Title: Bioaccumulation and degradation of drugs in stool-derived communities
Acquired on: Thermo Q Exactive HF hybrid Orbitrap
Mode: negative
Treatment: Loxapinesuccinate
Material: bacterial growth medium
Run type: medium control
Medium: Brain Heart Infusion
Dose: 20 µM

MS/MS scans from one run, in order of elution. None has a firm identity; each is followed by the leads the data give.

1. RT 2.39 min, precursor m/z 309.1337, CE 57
> 73.040 (126) "C2H5N2O-"
> 110.071 (108) "C5H8N3-"
> 169.098 (61) "C8H13N2O2-"
> 186.124 (267) "C8H16N3O2-"
> 225.136 (104) "C9H22ClN2O2- (C2N2O2 lost)"
> 243.146 (347) "C10H19N4O3- (CH3ClO lost)"
> 273.157 (1000) "C11H21N4O4- (HCl lost)"
> 309.133 (86) "C11H22ClN4O4- precursor"
Result: C11H22ClN4O4-; most likely C11H22N4O4 as [M+Cl]-. No structure assigned.
Possible structures for C11H22N4O4 [M+Cl]- (probability): 15% CC(C)CC(NC(=O)C(N)CO)C(=O)NCC(N)=O; 6% CCC(C)C(NC(=O)C(N)CO)C(=O)NCC(N)=O (in silico); 79% something else

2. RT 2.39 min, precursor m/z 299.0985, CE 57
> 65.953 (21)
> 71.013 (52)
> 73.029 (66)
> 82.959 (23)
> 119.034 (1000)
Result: Mass differences fit C6H12O6 to 119.034. Formula candidates: C10H19O10-, score 0.72; C11H15N4O6-, score 0.27. Under C10H19O10-: assigned ions: 119.034 C4H7O4-, 73.029 C3H5O2-, 71.013 C3H3O2-.

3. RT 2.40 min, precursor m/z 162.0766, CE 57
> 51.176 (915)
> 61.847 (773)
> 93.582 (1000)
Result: Ion formula probably C6H12NO4-. This ion alone may not settle the call. Much of the strong signal is not assigned to this ion.

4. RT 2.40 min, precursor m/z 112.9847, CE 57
> 53.375 (12)
> 68.995 (1000) "CF3- (CO2 lost)"
> 85.029 (11)
> 93.603 (11)
> 112.985 (40) "C2F3O2- precursor"
Result: Likely Trifluoroacetic acid, O=C(O)C(F)(F)F (C2HF3O2, [M-H]-).
Possible structures for C2HF3O2 [M-H]- (probability): 82% Trifluoroacetic acid, O=C(O)C(F)(F)F; 18% something else

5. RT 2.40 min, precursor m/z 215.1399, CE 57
> 59.013 (19) "C2H3O2-"
> 71.013 (10) "C3H3O2-"
> 74.024 (31) "C2H4NO2-"
> 79.892 (11)
> 89.023 (16) "C3H5O3-"
> 100.076 (16) "C5H10NO-"
> 114.092 (22) "C6H12NO-"
> 116.071 (157) "C5H10NO2- (C5H9NO lost)"
> 118.155 (11)
> 155.972 (13)
> 171.077 (26) "C7H11N2O3- (C3H8 lost)"
> 171.150 (218) "C9H19N2O- (CO2 lost)"
> 215.140 (1000) "C10H19N2O3- precursor"
Result: [M-H]- of C10H20N2O3; a weak lead is Valylvaline, CC(C)C(N)C(=O)NC(C(=O)O)C(C)C or something close to it. The spectrum may be mixed.
Possible structures for C10H20N2O3 [M-H]- (probability): 54% Valylvaline, CC(C)C(N)C(=O)NC(C(=O)O)C(C)C; 8% 2-(5-aminopentanoylamino)-3-methylbutanoic acid, CC(C)C(NC(=O)CCCCN)C(=O)O; 3% 3-methyl-2-[[2-(propan-2-ylamino)acetyl]amino]butanoic acid, CC(C)NCC(=O)NC(C(=O)O)C(C)C; 35% something else

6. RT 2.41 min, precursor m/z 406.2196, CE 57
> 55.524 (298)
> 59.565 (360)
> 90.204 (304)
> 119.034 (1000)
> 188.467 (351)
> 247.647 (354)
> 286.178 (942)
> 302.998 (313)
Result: Ion formula probably C15H37NO9P-. This scan alone may not settle the call. Much of the strong signal is not assigned to this ion.

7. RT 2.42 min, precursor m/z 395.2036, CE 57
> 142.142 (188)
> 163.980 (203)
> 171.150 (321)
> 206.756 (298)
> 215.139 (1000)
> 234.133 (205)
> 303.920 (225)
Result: Mass differences fit C6H12O6 to 215.139. Formula candidates: C17H35N2O4S2-, score 0.17.

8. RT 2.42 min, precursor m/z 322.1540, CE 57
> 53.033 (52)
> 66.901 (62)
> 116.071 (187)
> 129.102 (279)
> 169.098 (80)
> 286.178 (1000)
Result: C13H25ClN3O4-; most likely C13H25N3O4 as [M+Cl]-. No structure assigned.

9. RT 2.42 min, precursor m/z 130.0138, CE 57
> 72.008 (295) "C2H2NO2- (C2H2O2 lost)"
> 88.039 (154)
> 100.003 (1000) "C3H2NO3- (CH2O lost)"
> 100.010 (157)
> 130.014 (182) "C4H4NO4- precursor"
Result: C4H4NO4-; most likely C4H5NO4 as [M-H]-. No structure assigned. The spectrum may be mixed.

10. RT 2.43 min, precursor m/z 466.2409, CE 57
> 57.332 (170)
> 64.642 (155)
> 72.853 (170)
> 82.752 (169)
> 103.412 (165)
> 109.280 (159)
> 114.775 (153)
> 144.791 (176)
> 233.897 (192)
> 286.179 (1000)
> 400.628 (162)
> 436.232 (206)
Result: Ion formula probably C17H41NO11P-. This ion alone may not settle the call. Much of the strong signal is not assigned to this ion.

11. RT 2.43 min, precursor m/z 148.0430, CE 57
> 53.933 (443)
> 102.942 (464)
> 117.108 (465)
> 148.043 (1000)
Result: Ion formula probably C5H10NO2S-. Much of the strong signal is not assigned to this ion.

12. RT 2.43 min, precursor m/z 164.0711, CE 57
> 56.493 (64)
> 56.534 (65)
> 72.008 (266) "C2H2NO2- (C7H8 lost)"
> 138.725 (74)
> 143.228 (68)
> 147.044 (1000) "C9H7O2- (NH3 lost)"
> 160.303 (75)
> 164.071 (677) "C9H10NO2- precursor"
Result: Best structure, with high confidence: Phenylalanine, NC(Cc1ccccc1)C(=O)O (C9H11NO2, [M-H]-).
Possible structures for C9H11NO2 [M-H]- (probability): 97% Phenylalanine, NC(Cc1ccccc1)C(=O)O; 3% something else

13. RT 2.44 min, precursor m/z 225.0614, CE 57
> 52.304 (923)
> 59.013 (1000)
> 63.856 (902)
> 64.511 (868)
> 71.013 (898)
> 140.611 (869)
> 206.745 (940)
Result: Ion formula probably C7H13O8-. Much of the strong signal is not assigned to this ion.

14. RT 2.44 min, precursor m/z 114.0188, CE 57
> 68.995 (206)
> 69.998 (217)
> 70.029 (1000) "C3H4NO- (CO2 lost)"
> 114.019 (273) "C4H4NO3- precursor"
Result: C4H4NO3-; most likely C4H5NO3 as [M-H]-. No structure assigned.
Possible structures for C4H5NO3 [M-H]- (probability): 37% Maleamic acid, NC(=O)C=CC(=O)O; 5% 4-hydroxyiminobut-2-enoic acid, O=C(O)C=CC=NO; 5% 4-oxoazetidine-2-carboxylic acid, O=C1CC(C(=O)O)N1; 53% something else

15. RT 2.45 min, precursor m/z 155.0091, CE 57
> 67.029 (11)
> 110.994 (19)
> 111.019 (1000) "C4H3N2O2- (CO2 lost)"
> 111.040 (20)
> 155.009 (11) "C5H3N2O4- precursor"
Result: [M-H]- of C5H4N2O4; best candidate, uncertain: Orotic acid, O=C(O)c1cc(O)nc(O)n1. Likely class: Diazines.
Possible structures for C5H4N2O4 [M-H]- (probability): 56% Orotic acid, O=C(O)c1cc(O)nc(O)n1; 44% something else
